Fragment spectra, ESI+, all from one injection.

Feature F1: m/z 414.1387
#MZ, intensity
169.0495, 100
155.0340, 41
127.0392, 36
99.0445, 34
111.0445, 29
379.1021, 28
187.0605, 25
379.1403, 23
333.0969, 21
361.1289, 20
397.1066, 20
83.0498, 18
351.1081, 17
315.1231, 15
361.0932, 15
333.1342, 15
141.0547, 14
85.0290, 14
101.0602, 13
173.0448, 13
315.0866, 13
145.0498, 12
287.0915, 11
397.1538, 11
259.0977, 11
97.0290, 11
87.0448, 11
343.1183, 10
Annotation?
Ion C18H24NO10+, likely [M+NH4]+ of C18H20O10; structure open. It comes off at 2.9 min.
Peak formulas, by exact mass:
- 83.0498 C5H7O+
- 85.0290 C4H5O2+
- 87.0448 C4H7O2+
- 97.0290 C5H5O2+
- 99.0445 C5H7O2+
- 101.0602 C5H9O2+
- 111.0445 C6H7O2+
- 127.0392 C6H7O3+
- 141.0547 C7H9O3+
- 145.0498 C6H9O4+
- 155.0340 C7H7O4+
- 169.0495 C8H9O4+
- 173.0448 C7H9O5+
- 187.0605 C8H11O5+
- 259.0977 C15H15O4+
- 287.0915 C16H15O5+
- 315.0866 C17H15O6+
- 333.0969 C17H17O7+
- 351.1081 C17H19O8+
- 361.0932 C18H17O8+
- 379.1021 C18H19O9+

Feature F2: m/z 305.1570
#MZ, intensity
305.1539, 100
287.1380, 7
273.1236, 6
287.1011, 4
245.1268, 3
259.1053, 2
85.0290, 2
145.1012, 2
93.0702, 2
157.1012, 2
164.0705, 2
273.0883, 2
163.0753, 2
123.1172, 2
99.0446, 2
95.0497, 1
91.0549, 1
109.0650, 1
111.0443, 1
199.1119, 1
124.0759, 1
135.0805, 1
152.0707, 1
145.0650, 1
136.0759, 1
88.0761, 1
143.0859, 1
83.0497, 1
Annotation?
Fragments with one fitting formula: 157.1012 C12H13+, 145.1012 C11H13+, 143.0859 C11H11+, 136.0759 C8H10NO+, 124.0759 C7H10NO+, 123.1172 C9H15+, 111.0443 C6H7O2+, 109.0650 C7H9O+, 99.0446 C5H7O2+, 95.0497 C6H7O+, 93.0702 C7H9+, 91.0549 C7H7+, 88.0761 C4H10NO+, 85.0290 C4H5O2+, 83.0497 C5H7O+. Commonly read as 136.0759 (tyrosine immonium), 91.0549 (benzyl or tropylium), though other structures fit. It comes off at 2.9 min.

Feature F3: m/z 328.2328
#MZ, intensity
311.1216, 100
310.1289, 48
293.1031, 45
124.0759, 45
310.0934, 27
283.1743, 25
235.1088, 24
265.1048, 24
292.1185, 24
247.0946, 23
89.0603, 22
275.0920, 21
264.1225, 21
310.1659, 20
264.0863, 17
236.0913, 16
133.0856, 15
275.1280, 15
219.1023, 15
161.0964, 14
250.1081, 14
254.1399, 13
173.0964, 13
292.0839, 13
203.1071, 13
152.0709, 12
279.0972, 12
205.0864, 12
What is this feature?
Ion formula C14H34NO7+; adduct and structure open. A better scan would help confirm this. Some main peaks are unassigned, so the spectrum may be mixed. It comes off at 2.9 min.

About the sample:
Source given for the study: environmental samples
Acquired on: Q Exactive
Preparation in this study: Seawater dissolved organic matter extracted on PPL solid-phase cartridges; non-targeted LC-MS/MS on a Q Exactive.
Extract: PPL solid-phase extraction
Material: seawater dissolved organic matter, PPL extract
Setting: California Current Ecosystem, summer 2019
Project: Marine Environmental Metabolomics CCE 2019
